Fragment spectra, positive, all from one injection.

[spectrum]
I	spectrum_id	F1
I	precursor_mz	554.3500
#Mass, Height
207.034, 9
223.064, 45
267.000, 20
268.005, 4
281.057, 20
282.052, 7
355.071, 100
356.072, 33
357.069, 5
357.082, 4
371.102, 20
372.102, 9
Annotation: Reads as siloxane background ion. Estimated probability 0.95. Retention time: 11.9 min.

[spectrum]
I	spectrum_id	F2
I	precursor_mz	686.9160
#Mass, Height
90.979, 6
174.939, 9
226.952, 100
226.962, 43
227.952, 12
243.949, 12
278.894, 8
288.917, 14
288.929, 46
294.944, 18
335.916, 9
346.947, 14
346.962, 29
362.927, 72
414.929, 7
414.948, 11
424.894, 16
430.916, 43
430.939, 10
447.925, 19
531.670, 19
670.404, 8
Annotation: Reads as inorganic or metal-containing ion. Estimated probability 0.65. Retention time: 16.5 min.

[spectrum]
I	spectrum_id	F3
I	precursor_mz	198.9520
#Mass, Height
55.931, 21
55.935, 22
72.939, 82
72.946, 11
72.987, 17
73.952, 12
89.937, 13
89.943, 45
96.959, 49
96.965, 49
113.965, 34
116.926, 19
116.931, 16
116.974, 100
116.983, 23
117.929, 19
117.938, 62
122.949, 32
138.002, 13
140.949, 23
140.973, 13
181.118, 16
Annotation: Reads as inorganic or metal-containing ion. Estimated probability 0.65. Retention time: 16.7 min.

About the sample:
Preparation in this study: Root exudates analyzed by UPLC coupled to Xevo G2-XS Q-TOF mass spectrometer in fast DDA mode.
This injection: run type: pooled QC
Project: CoverCrop RootExudates LCMS/MS DDA
Tags: cover crops
